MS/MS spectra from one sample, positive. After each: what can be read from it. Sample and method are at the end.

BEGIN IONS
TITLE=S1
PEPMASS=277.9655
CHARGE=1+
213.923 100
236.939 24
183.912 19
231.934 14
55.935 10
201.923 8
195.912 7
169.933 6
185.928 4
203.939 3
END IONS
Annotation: Reads as inorganic or metal-containing ion. (p = 0.80). RT = 14.4 min

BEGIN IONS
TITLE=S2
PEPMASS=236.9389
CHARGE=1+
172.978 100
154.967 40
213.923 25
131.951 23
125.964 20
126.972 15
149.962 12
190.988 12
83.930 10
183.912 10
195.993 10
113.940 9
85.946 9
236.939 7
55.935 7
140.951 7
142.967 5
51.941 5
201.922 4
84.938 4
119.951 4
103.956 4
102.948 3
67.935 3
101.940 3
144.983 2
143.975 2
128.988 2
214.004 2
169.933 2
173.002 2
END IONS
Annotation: Reads as inorganic or metal-containing ion. (p = 0.80). RT = 14.2 min

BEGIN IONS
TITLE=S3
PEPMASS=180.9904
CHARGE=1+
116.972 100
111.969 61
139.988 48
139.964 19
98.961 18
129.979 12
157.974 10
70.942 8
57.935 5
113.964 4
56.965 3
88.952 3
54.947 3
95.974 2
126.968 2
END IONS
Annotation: Reads as inorganic or metal-containing ion. (p = 0.80). RT = 14.5 min

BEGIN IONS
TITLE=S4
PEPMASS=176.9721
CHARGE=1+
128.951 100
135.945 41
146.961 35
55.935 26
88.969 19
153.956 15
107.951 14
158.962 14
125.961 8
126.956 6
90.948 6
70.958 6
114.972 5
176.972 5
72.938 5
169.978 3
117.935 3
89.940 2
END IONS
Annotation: Reads as inorganic or metal-containing ion. (p = 0.80). RT = 14.6 min

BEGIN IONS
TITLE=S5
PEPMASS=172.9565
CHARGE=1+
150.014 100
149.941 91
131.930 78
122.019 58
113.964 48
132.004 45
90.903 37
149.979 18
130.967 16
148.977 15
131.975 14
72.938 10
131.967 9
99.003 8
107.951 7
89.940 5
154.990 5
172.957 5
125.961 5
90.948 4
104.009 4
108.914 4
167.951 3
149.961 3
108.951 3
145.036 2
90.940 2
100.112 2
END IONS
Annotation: Reads as inorganic or metal-containing ion. (p = 0.80). RT = 14.6 min

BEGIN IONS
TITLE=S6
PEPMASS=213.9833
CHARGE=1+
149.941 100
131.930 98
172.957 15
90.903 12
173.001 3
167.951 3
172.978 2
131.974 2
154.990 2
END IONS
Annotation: Reads as inorganic or metal-containing ion. (p = 0.80). RT = 14.4 min

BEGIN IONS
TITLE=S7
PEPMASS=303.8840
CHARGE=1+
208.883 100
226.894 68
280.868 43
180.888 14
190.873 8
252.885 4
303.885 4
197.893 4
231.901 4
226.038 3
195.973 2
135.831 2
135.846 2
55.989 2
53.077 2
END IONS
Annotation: Reads as inorganic or metal-containing ion. (p = 0.80). RT = 14.5 min

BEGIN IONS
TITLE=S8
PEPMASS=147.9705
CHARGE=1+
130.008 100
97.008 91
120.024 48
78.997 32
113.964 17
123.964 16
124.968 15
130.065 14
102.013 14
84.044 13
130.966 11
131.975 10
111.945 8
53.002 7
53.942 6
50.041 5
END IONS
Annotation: Unassigned. RT = 14.5 min

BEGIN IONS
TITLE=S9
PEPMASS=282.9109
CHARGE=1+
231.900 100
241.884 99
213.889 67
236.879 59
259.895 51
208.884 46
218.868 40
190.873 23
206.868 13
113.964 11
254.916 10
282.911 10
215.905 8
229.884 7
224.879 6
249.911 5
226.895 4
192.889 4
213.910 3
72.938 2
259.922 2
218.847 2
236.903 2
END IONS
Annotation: Reads as inorganic or metal-containing ion. (p = 0.80). RT = 14.2 min

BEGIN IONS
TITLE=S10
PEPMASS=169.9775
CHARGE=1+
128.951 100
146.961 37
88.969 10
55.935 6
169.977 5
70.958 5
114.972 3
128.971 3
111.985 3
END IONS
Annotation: Reads as inorganic or metal-containing ion. (p = 0.80). RT = 14.3 min

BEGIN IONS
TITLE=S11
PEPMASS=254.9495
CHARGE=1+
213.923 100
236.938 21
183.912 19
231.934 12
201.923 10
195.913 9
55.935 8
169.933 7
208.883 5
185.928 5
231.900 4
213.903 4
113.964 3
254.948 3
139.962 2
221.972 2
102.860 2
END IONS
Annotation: Reads as inorganic or metal-containing ion. (p = 0.80). RT = 14.5 min

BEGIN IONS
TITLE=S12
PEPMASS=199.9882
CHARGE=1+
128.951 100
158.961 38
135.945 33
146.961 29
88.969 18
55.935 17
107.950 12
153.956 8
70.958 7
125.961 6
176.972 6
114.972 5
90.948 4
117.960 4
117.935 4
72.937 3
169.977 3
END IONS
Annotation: Reads as inorganic or metal-containing ion. (p = 0.80). RT = 14.5 min

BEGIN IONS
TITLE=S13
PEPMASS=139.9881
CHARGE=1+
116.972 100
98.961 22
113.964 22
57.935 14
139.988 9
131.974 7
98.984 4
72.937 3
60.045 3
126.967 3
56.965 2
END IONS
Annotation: Reads as inorganic or metal-containing ion. (p = 0.80). RT = 14.2 min

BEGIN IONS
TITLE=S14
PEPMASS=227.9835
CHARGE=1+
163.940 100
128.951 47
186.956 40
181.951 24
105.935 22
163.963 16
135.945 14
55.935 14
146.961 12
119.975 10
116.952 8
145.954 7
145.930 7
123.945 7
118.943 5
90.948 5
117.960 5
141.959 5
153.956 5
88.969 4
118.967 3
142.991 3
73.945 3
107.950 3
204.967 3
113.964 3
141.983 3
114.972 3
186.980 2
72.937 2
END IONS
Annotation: Reads as inorganic or metal-containing ion. (p = 0.80). RT = 14.2 min

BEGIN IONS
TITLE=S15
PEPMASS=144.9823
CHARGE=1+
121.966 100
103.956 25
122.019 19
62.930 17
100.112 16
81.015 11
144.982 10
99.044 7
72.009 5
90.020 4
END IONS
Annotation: Reads as inorganic or metal-containing ion. This scan alone may not settle the call. (p = 0.78). RT = 14.2 min

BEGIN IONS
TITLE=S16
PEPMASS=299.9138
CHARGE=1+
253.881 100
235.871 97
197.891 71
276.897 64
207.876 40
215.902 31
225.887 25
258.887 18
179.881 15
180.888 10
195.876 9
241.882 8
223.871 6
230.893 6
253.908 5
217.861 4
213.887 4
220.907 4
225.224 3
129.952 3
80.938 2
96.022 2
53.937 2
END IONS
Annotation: Reads as inorganic or metal-containing ion. (p = 0.80). RT = 14.5 min

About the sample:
MS platform: Q Exactive
Run type: pooled QC
Method: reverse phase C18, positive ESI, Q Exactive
Study: Burger ingredients common human diet
